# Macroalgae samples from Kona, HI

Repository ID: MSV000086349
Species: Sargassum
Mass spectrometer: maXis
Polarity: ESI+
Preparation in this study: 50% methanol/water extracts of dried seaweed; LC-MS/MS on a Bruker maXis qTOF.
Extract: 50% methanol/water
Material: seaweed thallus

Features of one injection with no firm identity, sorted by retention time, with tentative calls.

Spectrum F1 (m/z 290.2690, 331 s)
[242.2477, 999] <C15H32NO+ (CH4O2 lost)>
[290.2681, 389] <C16H36NO3+ (precursor)>
[88.0761, 258] <C4H10NO+>
[243.2522, 172]
[272.2576, 57] <C16H34NO2+ (H2O lost)>
[118.0872, 54]
[122.0820, 42] <C4H12NO3+>
[91.0540, 26]
[273.2606, 21]
-> Best ion formula, uncertain: C16H36NO3+.
Candidates for C16H36NO3 [M]+, with the chance of each: dodecyl-hydroxy-bis(2-hydroxyethyl)azanium, CCCCCCCCCCCC[N+](O)(CCO)CCO: 0.43; none of these: 0.57

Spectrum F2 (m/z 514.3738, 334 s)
[496.3637, 999] <C28H50NO6+ (H2O lost)>
[497.3657, 326]
[236.1496, 132] <C10H22NO5+>
[494.3487, 115]
[514.3735, 82] <C28H52NO7+ (precursor)>
[498.3699, 55]
[100.1126, 28]
[162.1113, 28]
[512.3538, 27]
[495.3525, 27]
-> Best ion formula, uncertain: C28H52NO7+.

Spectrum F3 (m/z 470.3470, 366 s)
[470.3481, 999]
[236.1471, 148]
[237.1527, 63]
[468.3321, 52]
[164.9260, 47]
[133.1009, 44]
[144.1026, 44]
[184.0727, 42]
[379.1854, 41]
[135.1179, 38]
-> Best ion formula, uncertain: C26H48NO6+.

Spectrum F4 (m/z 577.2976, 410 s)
[577.2984, 999] <C29H46NaO10+ (precursor)>
[401.2677, 221]
[351.2472, 61]
[419.3168, 53] <C26H43O4+>
[359.2152, 35]
-> Best ion formula, uncertain: C29H46NaO10+.

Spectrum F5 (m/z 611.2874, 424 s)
[611.2870, 999] <C35H39N4O6+ (precursor)>
[567.2959, 355] <C34H39N4O4+ (CO2 lost)>
[538.2544, 293]
[609.3411, 218]
[568.3014, 149]
[539.2608, 134]
[565.2832, 101] <C34H37N4O4+ (CH2O2 lost)>
[551.2651, 82] <C33H35N4O4+ (C2H4O2 lost)>
[200.9528, 79]
[465.2331, 79] <C34H29N2+>
-> Ion C35H39N4O6+, likely [M+H]+ of C35H38N4O6; structure open. Class: Tetrapyrroles and derivatives.
Candidates for C35H38N4O6 [M+H]+, with the chance of each: CCC1c2cc3[nH]c4c(c3C)C(=O)C(C(=O)O)c4c3nc(cc4[nH]c(cc(n2)C1C)c(C(C)=O)c4C)C(C)C3CCC(=O)OC: 0.13; C=Cc1c(C)c2cc3nc(c(CC(=O)O)c4[nH]c(c(C)c5nc(cc1[nH]2)C(C)=C5CC)c(C)c4C(=O)O)C(CCC(=O)O)C3C: 0.07; C=Cc1c(C)c2cc3nc(c(CC(=O)OC)c4nc(cc5[nH]c(cc1[nH]2)c(C)c5CC)C(C)=C4C(=O)O)C(CCC(=O)O)C3C: 0.05; C=CC1=C(C)c2cc3nc(c(CC(=O)O)c4[nH]c(cc5[nH]c(cc1n2)c(C)c5CC)c(C)c4C(=O)O)C(CCC(=O)O)C3CC: 0.04; CCC1=C(C)C2=NC1=CC1=NC(=C(CC(=O)O)C3=NC(=CC4=NC(=C2)C(CC)=C4C)C(C)C3CCC(=O)OC)C(C(=O)O)=C1C (in silico): 0.03; none of these: 0.68

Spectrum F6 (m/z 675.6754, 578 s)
[338.3411, 999] <C22H44NO+>
[321.3154, 276] <C22H41O+>
[339.3461, 249]
[303.3053, 150] <C22H39+>
[284.8174, 96]
[322.3207, 96]
[240.2334, 90]
[304.3098, 89]
[80.9481, 81]
[97.1005, 79] <C7H13+>
-> Tentatively the lipid FA 22:1 amide (C22H43NO, [2M+H]+). Another ion of the same compound would help confirm this.

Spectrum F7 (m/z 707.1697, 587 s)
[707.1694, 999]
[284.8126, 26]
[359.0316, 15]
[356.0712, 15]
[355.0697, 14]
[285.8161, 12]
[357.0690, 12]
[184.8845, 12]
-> Reads as siloxane background ion. A better scan would help confirm this.

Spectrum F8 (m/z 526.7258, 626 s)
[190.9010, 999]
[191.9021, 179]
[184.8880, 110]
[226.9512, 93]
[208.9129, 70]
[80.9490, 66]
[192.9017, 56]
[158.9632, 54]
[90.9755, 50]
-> Reads as inorganic or metal-containing ion.

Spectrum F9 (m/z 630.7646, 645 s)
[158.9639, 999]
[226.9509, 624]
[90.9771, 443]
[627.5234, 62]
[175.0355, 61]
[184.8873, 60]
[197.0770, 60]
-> Reads as inorganic or metal-containing ion.

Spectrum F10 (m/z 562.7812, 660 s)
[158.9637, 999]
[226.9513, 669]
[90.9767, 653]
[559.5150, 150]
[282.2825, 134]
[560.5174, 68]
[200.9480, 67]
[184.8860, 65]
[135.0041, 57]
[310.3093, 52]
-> Reads as inorganic or metal-containing ion.

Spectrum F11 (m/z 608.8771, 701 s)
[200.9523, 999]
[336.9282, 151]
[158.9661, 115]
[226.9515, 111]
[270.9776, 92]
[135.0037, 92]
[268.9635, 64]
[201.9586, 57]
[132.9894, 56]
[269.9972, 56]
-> Reads as inorganic or metal-containing ion.

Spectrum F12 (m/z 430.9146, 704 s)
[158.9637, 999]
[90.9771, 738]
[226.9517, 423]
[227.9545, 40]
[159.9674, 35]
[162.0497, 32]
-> Reads as salt cluster ion (C6H6O12Na7+).

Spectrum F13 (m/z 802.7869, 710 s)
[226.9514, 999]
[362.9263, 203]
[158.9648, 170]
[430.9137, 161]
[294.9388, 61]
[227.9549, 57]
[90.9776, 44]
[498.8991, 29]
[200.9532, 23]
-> Reads as salt cluster ion (C9H13O20Cl2Na11K+).

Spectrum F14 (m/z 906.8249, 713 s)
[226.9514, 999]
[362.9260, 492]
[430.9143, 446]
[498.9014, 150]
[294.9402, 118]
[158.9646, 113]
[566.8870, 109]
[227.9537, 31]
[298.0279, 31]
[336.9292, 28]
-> Reads as salt cluster ion (C13H13O26Na14+).

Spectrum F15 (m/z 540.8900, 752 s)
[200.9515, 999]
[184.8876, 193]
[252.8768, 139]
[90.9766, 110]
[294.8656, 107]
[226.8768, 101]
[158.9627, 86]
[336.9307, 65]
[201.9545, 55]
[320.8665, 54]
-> Reads as inorganic or metal-containing ion.
